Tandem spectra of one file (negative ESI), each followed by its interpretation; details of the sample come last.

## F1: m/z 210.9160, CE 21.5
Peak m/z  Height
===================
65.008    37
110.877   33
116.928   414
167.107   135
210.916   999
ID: Reads as inorganic or metal-containing ion. This scan alone may not settle the call. Confidence 0.78. tR 4.5 min.

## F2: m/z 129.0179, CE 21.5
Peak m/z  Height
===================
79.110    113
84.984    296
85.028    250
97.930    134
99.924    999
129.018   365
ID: Reads as inorganic or metal-containing ion. Confidence 0.65. The spectrum may be mixed. tR 4.5 min.

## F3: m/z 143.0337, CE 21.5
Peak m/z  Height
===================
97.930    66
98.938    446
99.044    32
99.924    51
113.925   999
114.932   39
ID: Reads as inorganic or metal-containing ion. Confidence 0.80. The spectrum may be mixed. tR 4.5 min.

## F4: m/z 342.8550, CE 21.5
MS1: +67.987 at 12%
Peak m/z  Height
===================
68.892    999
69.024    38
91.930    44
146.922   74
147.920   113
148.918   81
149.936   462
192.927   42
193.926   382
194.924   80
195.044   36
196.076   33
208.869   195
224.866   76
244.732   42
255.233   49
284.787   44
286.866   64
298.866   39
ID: Reads as inorganic or metal-containing ion. Confidence 0.80. tR 4.6 min.

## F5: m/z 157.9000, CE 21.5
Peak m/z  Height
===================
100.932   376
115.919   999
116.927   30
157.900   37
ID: Reads as inorganic or metal-containing ion. Confidence 0.80. tR 4.6 min.

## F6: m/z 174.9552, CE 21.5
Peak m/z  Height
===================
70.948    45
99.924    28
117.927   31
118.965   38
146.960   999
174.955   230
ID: Reads as inorganic or metal-containing ion. Confidence 0.80. tR 4.6 min.

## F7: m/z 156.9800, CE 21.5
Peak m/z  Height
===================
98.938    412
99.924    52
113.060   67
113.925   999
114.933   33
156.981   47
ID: Reads as inorganic or metal-containing ion. Confidence 0.80. tR 4.6 min.

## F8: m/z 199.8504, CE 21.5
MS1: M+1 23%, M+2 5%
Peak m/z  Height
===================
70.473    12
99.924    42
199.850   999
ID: Reads as inorganic or metal-containing ion. This scan alone may not settle the call. Confidence 0.78. tR 4.6 min.

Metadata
Organism: Solanum lycopersicum
Mass spectrometer: Thermo Q Exactive Plus Orbitrap
Study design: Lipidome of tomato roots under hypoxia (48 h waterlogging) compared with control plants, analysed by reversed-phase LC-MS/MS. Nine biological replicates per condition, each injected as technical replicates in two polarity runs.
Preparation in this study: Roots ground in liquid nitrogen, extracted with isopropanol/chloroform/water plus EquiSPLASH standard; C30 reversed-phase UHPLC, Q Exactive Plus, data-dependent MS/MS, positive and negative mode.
Treatment: control (no waterlogging)
Material: roots
Method: C30 reversed phase, negative mode
Extract: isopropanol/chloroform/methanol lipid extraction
Strain: Moneymaker
Data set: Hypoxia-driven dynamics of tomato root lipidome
